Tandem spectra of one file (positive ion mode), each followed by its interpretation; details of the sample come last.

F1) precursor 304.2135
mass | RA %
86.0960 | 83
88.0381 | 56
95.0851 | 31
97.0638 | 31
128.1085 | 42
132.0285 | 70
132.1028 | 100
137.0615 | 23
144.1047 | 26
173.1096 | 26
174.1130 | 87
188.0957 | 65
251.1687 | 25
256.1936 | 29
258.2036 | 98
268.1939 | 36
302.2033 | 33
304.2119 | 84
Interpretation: Losses from the precursor: 2 H2O to 268.1939. Small ions: 128.1085 C7H14NO+, 86.0960 C5H12N+. No confident formula. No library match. RT = 3.0 min

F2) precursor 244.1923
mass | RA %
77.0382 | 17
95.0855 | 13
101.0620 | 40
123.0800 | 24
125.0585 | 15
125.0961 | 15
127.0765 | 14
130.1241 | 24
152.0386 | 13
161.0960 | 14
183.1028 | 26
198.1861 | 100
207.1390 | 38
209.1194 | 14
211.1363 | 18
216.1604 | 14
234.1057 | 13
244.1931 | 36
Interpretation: Ion formula probably C13H26NO3+. (p = 0.80). RT = 3.0 min.
Assigned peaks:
m/z 77.0382 C6H5+ (loss of C7H21NO3)
m/z 95.0855 C7H11+ (loss of C6H15NO3)
m/z 123.0800 C8H11O+ (loss of C5H15NO2)
m/z 125.0961 C8H13O+ (loss of C5H13NO2)
m/z 127.0765 C7H11O2+ (loss of C6H15NO)
m/z 130.1241 C7H16NO+ (loss of C6H10O2)
m/z 198.1861 C12H24NO+ (loss of CH2O2)
m/z 216.1604 C11H22NO3+ (loss of C2H4)
m/z 244.1931 C13H26NO3+ precursor

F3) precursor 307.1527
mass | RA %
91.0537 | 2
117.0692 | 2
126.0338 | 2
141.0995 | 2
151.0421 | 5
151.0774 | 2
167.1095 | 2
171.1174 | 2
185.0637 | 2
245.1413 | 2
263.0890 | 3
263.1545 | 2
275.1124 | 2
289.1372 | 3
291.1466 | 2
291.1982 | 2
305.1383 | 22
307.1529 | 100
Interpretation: Ion formula probably C15H24NaO5+. RT = 3.0 min

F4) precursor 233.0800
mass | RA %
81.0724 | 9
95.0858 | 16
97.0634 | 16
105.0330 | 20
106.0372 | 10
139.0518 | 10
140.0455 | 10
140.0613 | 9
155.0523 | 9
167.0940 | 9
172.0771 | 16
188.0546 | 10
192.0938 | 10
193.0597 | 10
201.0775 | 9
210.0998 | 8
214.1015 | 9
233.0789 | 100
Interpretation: Ion formula probably C11H14NaO4+. This scan alone may not settle the call. RT = 3.1 min

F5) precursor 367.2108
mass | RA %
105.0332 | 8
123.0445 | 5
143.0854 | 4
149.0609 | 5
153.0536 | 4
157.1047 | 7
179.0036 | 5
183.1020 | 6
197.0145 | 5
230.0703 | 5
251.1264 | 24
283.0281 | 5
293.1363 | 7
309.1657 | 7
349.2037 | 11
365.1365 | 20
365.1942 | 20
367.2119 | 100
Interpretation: Ion formula probably C18H32NaO6+. This scan alone may not settle the call. RT = 3.1 min

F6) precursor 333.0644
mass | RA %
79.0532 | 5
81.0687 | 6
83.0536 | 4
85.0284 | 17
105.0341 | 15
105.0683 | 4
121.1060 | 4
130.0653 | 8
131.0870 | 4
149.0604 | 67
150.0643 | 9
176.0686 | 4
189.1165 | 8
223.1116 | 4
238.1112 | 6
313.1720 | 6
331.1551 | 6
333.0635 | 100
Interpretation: Tentatively Sulfadimethoxine, COc1cc(NS(=O)(=O)c2ccc(N)cc2)nc(OC)n1 (C12H14N4O4S, [M+Na]+). Likely class: Benzene and substituted derivatives. This ion alone may not settle the call. (p = 0.56). RT = 3.2 min.
Assigned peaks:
m/z 85.0284 C4H5O2+
m/z 105.0341 C7H5O+
m/z 130.0653 C9H8N+
m/z 131.0870 C10H11+
m/z 149.0604 C9H9O2+ (loss of C3H5N4NaO2S)
m/z 333.0635 C12H14N4NaO4S+ precursor

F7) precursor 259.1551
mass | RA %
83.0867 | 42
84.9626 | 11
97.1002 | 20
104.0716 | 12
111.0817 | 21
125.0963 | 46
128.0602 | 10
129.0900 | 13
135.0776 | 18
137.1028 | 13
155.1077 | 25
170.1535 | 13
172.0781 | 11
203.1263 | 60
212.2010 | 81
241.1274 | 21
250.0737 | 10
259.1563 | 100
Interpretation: Ion formula probably C13H23O5+. This scan alone may not settle the call. RT = 3.2 min

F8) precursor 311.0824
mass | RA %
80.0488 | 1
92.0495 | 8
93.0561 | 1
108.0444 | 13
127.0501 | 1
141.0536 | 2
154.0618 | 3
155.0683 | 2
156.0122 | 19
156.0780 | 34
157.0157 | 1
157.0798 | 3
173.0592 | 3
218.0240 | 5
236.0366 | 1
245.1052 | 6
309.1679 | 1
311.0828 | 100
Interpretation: Likely Sulfadimethoxine, COc1cc(NS(=O)(=O)c2ccc(N)cc2)nc(OC)n1 (C12H14N4O4S, [M+H]+). Likely class: Benzene and substituted derivatives. (p = 0.79). RT = 3.2 min.
Structure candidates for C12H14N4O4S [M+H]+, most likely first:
Sulfadimethoxine, COc1cc(NS(=O)(=O)c2ccc(N)cc2)nc(OC)n1 (0.79)
sulphamoprine, COc1cc(OC)nc(NS(=O)(=O)c2ccc(N)cc2)n1 (0.09)
Sulfadoxine, COc1ncnc(NS(=O)(=O)c2ccc(N)cc2)c1OC (0.05)
none of these (0.07)
Assigned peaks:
m/z 92.0495 C6H6N+ (*c1ccc(N)cc1)
m/z 108.0444 C6H6NO+
m/z 154.0618 C6H8N3O2+ (*Nc1cc(OC)nc(OC)n1)
m/z 156.0122 C6H6NO2S+ (*S(=O)(=O)c1ccc(N)cc1)
m/z 156.0780 C6H10N3O2+ (*Nc1cc(OC)nc(OC)n1)
m/z 218.0240 C6H8N3O4S+ (*S(=O)(=O)Nc1cc(OC)nc(OC)n1)
m/z 245.1052 C12H13N4O2+ (loss of H2O2S)
m/z 311.0828 C12H15N4O4S+ precursor

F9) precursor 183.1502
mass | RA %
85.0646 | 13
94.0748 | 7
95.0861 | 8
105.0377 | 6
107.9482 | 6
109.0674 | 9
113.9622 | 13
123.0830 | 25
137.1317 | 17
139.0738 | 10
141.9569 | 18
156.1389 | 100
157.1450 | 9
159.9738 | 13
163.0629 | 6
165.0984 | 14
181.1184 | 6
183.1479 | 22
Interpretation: Likely formula C10H18N2O ([M+H]+, ion C10H19N2O+). This scan alone may not settle the call. (p = 0.89). RT = 3.2 min.
Assigned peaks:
m/z 85.0646 C5H9O+ (loss of C5H10N2)
m/z 95.0861 C7H11+ (loss of C3H8N2O)
m/z 156.1389 C9H18NO+ (loss of HCN)
m/z 183.1479 C10H19N2O+ precursor

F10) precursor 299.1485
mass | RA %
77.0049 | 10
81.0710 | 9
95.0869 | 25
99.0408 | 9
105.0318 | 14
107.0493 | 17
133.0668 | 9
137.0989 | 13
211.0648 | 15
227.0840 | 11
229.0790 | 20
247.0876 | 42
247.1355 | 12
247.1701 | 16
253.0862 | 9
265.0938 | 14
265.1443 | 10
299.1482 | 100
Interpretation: Small ions: 95.0869 C7H11+, 81.0710 C6H9+. No confident formula. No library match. RT = 3.2 min

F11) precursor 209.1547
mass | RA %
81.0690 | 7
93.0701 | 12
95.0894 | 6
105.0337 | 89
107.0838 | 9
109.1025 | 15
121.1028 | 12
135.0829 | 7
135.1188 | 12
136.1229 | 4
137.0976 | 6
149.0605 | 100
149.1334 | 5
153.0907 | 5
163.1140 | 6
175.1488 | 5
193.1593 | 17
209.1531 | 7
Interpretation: Ion formula probably C13H21O2+. RT = 3.2 min

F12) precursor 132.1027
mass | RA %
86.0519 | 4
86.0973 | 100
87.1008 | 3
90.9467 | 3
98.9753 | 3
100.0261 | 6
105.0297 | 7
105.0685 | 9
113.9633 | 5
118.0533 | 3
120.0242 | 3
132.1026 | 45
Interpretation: Likely formula C6H13NO2 ([M+H]+, ion C6H14NO2+). This scan alone may not settle the call. (p = 0.92). RT = 3.3 min.
Structure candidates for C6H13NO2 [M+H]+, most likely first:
2-(propylamino)propanoic acid, CCCNC(C)C(=O)O (0.09)
Leucine, CC(C)CC(N)C(=O)O (0.08)
none of these (0.83)
Assigned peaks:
m/z 86.0973 C5H12N+ (loss of CH2O2)
m/z 132.1026 C6H14NO2+ precursor

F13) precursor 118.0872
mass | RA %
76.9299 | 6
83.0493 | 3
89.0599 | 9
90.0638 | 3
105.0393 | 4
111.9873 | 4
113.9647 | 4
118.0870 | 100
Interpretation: The ion is C5H12NO2+. RT = 3.3 min

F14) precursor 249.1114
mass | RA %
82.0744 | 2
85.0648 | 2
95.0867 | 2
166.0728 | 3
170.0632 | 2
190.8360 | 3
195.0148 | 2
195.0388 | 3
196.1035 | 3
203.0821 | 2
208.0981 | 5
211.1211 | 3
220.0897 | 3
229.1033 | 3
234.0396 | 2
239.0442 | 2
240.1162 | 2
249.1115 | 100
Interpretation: Ion formula probably C12H18NaO4+. This scan alone may not settle the call. RT = 3.3 min

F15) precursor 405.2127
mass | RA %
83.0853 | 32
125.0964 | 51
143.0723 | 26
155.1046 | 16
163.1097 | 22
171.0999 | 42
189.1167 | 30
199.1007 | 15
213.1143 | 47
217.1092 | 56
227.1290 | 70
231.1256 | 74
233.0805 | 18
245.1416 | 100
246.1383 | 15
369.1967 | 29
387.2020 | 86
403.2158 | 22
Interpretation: The ion is C19H33O9+. This scan alone may not settle the call. RT = 3.3 min

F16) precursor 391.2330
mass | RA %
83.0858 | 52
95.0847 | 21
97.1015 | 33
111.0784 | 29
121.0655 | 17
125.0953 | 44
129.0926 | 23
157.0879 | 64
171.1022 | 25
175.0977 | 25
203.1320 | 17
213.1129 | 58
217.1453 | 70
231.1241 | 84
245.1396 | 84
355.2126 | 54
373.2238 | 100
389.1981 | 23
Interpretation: Ion formula probably C19H35O8+. RT = 3.3 min.
Assigned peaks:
m/z 83.0858 C6H11+
m/z 95.0847 C7H11+
m/z 97.1015 C7H13+
m/z 121.0655 C8H9O+
m/z 125.0953 C8H13O+
m/z 129.0926 C7H13O2+
m/z 171.1022 C9H15O3+
m/z 175.0977 C8H15O4+
m/z 213.1129 C11H17O4+ (loss of C8H18O4)
m/z 217.1453 C11H21O4+ (loss of C8H14O4)
m/z 231.1241 C11H19O5+ (loss of C8H16O3)
m/z 245.1396 C12H21O5+ (loss of C7H14O3)
m/z 355.2126 C19H31O6+ (loss of 2 H2O)
m/z 373.2238 C19H33O7+ (loss of H2O)

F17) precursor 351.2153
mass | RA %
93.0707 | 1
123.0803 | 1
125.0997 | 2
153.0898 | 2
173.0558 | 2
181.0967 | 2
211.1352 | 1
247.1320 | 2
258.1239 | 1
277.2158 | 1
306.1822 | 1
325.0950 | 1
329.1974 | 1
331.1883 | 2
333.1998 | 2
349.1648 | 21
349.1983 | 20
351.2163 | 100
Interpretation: Ion formula probably C18H32NaO5+. This scan alone may not settle the call. RT = 3.3 min

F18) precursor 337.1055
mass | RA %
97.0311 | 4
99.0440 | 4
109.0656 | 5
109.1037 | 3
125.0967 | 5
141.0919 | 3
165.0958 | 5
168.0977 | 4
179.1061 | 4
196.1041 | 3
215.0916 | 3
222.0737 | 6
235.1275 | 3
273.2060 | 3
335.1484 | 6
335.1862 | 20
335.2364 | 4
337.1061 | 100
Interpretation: The ion is C18H18NaO5+. This ion alone may not settle the call. RT = 3.3 min

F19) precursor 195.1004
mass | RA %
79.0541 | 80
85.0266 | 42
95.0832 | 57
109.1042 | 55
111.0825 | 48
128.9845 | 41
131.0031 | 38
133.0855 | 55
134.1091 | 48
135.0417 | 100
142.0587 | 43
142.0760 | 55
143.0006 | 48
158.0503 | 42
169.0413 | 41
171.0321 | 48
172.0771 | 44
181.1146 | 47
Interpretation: No confident formula. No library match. RT = 3.4 min

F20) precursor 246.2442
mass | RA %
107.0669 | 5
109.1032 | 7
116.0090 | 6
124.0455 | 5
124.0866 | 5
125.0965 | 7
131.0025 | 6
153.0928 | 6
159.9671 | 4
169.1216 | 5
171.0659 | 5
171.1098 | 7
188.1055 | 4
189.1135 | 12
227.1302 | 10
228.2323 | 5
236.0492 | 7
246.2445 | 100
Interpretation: Ion formula probably C14H32NO2+. RT = 3.4 min

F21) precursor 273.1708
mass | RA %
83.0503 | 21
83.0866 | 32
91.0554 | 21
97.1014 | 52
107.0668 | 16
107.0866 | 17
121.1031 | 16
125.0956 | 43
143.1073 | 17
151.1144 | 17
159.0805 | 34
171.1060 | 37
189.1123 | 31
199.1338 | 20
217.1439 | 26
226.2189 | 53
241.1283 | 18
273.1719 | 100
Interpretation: Ion formula probably C14H25O5+. This scan alone may not settle the call. RT = 3.4 min

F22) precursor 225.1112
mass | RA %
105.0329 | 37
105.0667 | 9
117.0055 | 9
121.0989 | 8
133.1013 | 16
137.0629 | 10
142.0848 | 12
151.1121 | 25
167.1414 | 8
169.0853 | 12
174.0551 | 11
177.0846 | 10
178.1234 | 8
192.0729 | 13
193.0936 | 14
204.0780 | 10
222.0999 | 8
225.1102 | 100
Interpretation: Small ions: 133.1013 C10H13+. No confident formula. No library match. RT = 3.4 min

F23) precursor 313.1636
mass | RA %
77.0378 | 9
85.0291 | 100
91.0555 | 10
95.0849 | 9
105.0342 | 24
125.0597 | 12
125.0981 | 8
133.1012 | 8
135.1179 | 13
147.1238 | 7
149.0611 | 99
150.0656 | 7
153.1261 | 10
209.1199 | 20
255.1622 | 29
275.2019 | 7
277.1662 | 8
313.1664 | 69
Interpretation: Small ions: 147.1238 C5H15N4O+, 135.1179 C10H15+, 91.0555 C7H7+, 85.0291 C4H5O2+. No confident formula. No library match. RT = 3.4 min

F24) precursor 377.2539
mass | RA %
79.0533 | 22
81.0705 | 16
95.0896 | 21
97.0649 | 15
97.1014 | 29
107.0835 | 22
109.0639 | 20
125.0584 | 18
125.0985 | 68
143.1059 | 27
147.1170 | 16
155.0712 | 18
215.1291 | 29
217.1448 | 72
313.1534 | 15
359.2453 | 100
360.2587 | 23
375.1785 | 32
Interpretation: Ion formula probably C19H37O7+. RT = 3.4 min.
Assigned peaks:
m/z 79.0533 C6H7+
m/z 81.0705 C6H9+
m/z 97.0649 C6H9O+
m/z 97.1014 C7H13+
m/z 109.0639 C7H9O+
m/z 143.1059 C8H15O2+
m/z 147.1170 C11H15+
m/z 155.0712 C8H11O3+
m/z 215.1291 C11H19O4+ (loss of C8H18O3)
m/z 217.1448 C11H21O4+ (loss of C8H16O3)
m/z 359.2453 C19H35O6+ (loss of H2O)

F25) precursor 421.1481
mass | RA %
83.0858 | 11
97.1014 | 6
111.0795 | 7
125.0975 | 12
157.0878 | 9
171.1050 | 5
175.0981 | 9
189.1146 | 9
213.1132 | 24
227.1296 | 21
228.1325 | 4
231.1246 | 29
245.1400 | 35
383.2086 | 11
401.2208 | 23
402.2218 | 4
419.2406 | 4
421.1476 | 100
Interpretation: Likely formula C19H26O9 ([M+Na]+, ion C19H26NaO9+). This ion alone may not settle the call. (p = 0.81). RT = 3.4 min.
Assigned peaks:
m/z 83.0858 C6H11+
m/z 97.1014 C7H13+
m/z 111.0795 C5H12NaO+
m/z 125.0975 C8H13O+
m/z 157.0878 C8H13O3+
m/z 175.0981 C8H15O4+
m/z 213.1132 C11H17O4+
m/z 227.1296 C12H19O4+ (loss of C7H7NaO5)
m/z 231.1246 C11H19O5+ (loss of C8H7NaO4)
m/z 245.1400 C12H21O5+ (loss of C7H5NaO4)
m/z 421.1476 C19H26NaO9+ precursor

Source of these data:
Organism or sample type: Homo sapiens
MS platform: maXis
Material: stool
Clinical group: rotavirus vaccine responder
Cesarean delivery: No
Treatment: antibiotic use: Never
Extract: 90% ethanol
Dataset: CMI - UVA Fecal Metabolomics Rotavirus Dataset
Tags: CMI, GNPS, Fecal, Metabolomics
MassIVE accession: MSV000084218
